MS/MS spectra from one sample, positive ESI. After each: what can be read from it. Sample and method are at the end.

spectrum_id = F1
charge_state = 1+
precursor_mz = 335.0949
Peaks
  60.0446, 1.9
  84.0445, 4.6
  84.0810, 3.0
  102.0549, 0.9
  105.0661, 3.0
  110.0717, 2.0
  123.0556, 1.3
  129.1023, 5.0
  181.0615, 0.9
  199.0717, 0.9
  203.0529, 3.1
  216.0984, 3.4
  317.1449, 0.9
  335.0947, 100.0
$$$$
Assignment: Mass differences fit C5H8O4 to 203.0529. Low-mass fragments fit 129.1023 C6H13N2O+, 123.0556 C6H7N2O+, 110.0717 C5H8N3+, 105.0661 C3H9N2O2+, 102.0549 C4H8NO2+, 84.0810 C5H10N+, 84.0445 C4H6NO+, 60.0446 C2H6NO+. Candidate ion formulas, none certain: C9H15N6O8+ 0.33. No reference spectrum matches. RT 0.8 min. CE 32.

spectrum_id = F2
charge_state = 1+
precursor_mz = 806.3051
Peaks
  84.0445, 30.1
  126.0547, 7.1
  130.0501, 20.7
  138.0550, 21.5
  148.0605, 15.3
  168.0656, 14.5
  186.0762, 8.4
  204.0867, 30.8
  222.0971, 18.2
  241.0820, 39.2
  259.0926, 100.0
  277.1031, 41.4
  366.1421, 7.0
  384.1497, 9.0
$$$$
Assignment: Low-mass fragments fit 168.0656 C8H10NO3+, 148.0605 C5H10NO4+, 138.0550 C7H8NO2+, 130.0501 C5H8NO3+, 126.0547 C6H8NO2+, 84.0445 C4H6NO+. Formula: undetermined. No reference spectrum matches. RT 0.8 min. CE 32.

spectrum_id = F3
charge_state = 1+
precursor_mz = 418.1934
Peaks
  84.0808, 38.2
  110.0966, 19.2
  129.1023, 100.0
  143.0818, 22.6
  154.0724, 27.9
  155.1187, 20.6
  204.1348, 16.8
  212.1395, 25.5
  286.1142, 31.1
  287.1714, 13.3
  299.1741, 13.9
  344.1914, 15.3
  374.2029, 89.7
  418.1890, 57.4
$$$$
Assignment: Mass differences fit CO2 to 374.2029. Low-mass fragments fit 143.0818 C6H11N2O2+, 129.1023 C6H13N2O+, 110.0966 C7H12N+, 84.0808 C5H10N+. Candidate ion formulas, none certain: C16H28N5O8+ 0.30. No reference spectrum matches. RT 0.8 min. CE 32.

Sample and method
Instrument: Thermo Q Exactive HF-X Orbitrap
Study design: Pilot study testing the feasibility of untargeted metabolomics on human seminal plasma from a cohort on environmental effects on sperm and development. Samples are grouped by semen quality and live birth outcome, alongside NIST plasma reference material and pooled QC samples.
Run type: pooled QC
This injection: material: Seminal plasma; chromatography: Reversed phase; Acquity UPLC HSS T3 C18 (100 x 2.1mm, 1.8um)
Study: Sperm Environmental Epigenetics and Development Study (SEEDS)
